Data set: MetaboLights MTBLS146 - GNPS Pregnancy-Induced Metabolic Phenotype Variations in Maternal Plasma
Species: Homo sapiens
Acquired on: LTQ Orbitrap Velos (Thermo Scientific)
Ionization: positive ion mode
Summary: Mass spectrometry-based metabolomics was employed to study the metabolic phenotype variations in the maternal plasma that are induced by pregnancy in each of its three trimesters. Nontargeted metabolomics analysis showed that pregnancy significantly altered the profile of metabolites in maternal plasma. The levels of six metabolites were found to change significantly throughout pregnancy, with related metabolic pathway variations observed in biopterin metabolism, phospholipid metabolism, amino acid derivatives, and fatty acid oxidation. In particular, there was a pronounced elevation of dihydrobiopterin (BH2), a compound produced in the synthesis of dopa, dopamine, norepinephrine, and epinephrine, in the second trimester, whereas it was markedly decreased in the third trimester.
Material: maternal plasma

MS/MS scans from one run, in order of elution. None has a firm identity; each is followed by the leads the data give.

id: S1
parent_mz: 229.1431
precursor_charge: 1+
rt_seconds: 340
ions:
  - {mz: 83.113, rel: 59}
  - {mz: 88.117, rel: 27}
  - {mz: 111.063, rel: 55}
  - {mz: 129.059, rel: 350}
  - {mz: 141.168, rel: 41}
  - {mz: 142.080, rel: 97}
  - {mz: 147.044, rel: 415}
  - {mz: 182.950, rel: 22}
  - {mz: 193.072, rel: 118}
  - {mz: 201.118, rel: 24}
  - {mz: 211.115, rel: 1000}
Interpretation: Best ion formula, uncertain: C12H21O4+. A better scan would help confirm this. Much of the strong signal is not assigned to this ion.

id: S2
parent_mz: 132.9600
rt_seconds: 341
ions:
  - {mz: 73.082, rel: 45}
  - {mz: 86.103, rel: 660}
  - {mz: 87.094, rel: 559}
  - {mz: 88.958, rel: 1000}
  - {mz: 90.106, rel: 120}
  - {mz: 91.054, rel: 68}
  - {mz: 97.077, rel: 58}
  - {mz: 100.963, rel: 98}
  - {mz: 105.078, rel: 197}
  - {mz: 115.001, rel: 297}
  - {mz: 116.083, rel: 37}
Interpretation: Likely inorganic or metal-containing ion. A better scan would help confirm this. Estimated probability 0.78.

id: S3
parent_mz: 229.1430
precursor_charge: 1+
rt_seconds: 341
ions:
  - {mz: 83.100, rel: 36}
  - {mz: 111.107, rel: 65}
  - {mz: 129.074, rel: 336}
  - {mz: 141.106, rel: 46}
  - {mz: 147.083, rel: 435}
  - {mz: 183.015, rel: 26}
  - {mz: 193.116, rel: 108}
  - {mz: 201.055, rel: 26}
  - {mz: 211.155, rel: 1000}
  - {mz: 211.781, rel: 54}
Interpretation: Best ion formula, uncertain: C12H21O4+. A better scan would help confirm this. Much of the strong signal is not assigned to this ion.

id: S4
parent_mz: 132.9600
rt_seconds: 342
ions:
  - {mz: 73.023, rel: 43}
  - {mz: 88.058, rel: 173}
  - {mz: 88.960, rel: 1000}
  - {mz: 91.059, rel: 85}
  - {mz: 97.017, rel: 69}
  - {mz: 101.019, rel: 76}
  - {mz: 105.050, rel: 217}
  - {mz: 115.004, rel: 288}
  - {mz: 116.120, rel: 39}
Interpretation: Likely inorganic or metal-containing ion. A better scan would help confirm this. Estimated probability 0.78.

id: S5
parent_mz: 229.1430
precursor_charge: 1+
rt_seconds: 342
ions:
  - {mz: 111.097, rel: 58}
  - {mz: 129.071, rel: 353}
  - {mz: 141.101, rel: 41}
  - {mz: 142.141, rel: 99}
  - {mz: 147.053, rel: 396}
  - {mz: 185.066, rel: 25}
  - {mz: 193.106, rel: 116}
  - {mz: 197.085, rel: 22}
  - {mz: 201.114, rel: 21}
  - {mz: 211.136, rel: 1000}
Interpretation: Best ion formula, uncertain: C12H21O4+. A better scan would help confirm this.

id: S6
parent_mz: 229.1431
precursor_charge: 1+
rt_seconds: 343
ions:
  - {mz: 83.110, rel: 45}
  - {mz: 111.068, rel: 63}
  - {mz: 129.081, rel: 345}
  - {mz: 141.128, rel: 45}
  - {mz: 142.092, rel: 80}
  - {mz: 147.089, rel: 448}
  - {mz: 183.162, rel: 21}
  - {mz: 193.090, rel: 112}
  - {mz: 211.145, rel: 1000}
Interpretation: Best ion formula, uncertain: C12H21O4+. A better scan would help confirm this. Much of the strong signal is not assigned to this ion.

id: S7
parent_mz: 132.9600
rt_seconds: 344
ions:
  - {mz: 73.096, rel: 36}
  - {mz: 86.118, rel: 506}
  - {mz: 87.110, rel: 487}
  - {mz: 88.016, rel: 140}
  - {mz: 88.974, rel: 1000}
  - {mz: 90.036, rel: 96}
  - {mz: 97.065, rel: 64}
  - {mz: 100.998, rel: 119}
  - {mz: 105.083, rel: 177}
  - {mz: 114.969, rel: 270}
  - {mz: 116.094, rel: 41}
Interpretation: Likely inorganic or metal-containing ion. A better scan would help confirm this. Estimated probability 0.78.

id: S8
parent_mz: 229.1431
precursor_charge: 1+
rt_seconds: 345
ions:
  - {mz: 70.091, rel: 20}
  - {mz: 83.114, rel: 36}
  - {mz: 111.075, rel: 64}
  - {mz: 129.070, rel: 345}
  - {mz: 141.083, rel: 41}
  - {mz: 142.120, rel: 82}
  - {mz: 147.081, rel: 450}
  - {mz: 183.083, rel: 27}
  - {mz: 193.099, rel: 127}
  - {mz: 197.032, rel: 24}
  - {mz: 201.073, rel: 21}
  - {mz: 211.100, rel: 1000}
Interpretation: Best ion formula, uncertain: C12H21O4+. A better scan would help confirm this. Much of the strong signal is not assigned to this ion.

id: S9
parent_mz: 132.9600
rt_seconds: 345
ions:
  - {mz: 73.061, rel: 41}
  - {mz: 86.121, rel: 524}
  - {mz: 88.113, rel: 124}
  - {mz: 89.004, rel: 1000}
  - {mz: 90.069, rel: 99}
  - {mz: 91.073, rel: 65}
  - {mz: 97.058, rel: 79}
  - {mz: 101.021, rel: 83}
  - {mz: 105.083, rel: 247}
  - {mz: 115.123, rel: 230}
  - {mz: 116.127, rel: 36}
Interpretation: Likely inorganic or metal-containing ion. A better scan would help confirm this. Estimated probability 0.78.

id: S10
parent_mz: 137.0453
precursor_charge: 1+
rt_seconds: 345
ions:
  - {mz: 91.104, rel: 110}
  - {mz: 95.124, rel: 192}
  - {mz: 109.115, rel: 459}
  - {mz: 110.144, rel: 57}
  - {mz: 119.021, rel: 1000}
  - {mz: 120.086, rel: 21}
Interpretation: Best ion formula, uncertain: C5H5N4O+. Much of the strong signal is not assigned to this ion.

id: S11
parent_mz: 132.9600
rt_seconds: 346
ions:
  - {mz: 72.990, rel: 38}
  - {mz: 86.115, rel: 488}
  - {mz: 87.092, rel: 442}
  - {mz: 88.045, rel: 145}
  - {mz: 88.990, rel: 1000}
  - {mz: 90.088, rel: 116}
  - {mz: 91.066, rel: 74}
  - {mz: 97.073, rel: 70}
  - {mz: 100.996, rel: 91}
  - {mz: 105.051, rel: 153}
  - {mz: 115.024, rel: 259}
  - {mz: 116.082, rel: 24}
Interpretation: Likely inorganic or metal-containing ion. A better scan would help confirm this. Estimated probability 0.78.

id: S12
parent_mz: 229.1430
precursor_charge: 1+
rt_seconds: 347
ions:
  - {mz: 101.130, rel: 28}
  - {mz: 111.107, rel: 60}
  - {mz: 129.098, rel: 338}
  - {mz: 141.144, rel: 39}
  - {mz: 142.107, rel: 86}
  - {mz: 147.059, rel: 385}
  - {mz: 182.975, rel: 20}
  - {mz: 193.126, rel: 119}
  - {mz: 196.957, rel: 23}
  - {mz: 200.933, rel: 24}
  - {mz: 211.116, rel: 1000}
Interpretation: Best ion formula, uncertain: C12H21O4+. A better scan would help confirm this. Much of the strong signal is not assigned to this ion.

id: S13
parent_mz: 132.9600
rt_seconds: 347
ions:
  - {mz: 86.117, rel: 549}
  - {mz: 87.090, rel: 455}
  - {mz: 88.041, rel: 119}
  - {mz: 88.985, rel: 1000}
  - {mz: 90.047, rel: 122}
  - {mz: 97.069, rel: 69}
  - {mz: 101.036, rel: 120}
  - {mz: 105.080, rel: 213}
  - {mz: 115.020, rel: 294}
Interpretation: Likely inorganic or metal-containing ion. A better scan would help confirm this. Estimated probability 0.78.

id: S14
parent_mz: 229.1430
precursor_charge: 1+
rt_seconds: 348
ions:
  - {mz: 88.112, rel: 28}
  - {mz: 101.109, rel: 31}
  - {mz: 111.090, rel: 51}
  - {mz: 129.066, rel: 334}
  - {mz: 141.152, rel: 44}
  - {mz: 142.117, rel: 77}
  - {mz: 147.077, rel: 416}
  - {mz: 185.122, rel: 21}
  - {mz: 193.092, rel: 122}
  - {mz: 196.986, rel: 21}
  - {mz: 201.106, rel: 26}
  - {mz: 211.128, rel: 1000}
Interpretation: Best ion formula, uncertain: C12H21O4+. A better scan would help confirm this. Much of the strong signal is not assigned to this ion.

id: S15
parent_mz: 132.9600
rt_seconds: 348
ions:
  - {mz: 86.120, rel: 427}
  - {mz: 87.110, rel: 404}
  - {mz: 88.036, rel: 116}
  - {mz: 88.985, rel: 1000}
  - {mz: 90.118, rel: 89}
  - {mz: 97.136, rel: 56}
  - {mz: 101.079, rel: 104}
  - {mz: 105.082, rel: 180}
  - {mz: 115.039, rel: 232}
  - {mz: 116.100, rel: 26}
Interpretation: Likely inorganic or metal-containing ion. A better scan would help confirm this. Estimated probability 0.78.

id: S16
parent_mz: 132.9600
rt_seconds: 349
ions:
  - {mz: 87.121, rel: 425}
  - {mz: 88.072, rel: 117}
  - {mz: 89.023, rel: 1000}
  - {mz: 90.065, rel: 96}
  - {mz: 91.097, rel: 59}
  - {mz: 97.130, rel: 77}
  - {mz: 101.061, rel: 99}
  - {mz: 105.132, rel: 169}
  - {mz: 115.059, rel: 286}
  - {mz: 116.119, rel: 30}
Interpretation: Likely inorganic or metal-containing ion. A better scan would help confirm this. Estimated probability 0.78.

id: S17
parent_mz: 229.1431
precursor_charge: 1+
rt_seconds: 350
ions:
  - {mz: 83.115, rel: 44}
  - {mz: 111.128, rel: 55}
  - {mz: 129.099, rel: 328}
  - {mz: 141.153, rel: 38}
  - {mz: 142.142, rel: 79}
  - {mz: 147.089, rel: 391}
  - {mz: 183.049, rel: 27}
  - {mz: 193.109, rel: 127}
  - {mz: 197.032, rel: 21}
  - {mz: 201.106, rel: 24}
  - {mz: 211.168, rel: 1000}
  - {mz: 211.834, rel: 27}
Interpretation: Best ion formula, uncertain: C12H21O4+. A better scan would help confirm this. Much of the strong signal is not assigned to this ion.

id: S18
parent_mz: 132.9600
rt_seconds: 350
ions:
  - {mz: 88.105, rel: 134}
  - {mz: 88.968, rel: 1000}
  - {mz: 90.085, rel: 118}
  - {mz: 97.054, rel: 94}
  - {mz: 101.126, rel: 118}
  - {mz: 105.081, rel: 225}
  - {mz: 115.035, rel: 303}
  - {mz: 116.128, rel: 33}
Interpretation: Likely inorganic or metal-containing ion. A better scan would help confirm this. Estimated probability 0.78.

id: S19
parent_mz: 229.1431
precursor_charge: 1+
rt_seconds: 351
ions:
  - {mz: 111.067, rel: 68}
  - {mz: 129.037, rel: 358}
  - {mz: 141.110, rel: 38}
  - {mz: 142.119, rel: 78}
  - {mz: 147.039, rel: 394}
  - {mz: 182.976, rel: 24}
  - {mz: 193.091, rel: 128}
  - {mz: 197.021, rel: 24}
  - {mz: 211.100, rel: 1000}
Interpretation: Best ion formula, uncertain: C12H21O4+. A better scan would help confirm this. Much of the strong signal is not assigned to this ion.

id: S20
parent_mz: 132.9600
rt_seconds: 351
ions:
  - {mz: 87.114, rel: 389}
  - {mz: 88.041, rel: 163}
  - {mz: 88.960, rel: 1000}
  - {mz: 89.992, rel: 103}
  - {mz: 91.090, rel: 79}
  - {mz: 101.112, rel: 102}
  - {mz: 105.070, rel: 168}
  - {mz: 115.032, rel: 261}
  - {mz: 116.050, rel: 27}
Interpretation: Likely inorganic or metal-containing ion. A better scan would help confirm this. Estimated probability 0.78.

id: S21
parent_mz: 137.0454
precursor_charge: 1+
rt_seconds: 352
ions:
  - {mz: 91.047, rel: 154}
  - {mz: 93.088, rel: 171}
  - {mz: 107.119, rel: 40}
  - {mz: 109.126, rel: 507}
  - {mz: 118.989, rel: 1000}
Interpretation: Best ion formula, uncertain: C5H5N4O+. Much of the strong signal is not assigned to this ion.

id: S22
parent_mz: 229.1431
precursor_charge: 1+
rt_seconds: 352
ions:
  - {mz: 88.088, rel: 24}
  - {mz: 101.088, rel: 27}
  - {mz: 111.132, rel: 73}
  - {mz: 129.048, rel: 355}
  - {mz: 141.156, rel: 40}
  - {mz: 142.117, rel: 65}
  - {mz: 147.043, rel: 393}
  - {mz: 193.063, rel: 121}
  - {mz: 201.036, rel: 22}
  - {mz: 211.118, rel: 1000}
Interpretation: Best ion formula, uncertain: C12H21O4+. A better scan would help confirm this. Much of the strong signal is not assigned to this ion.
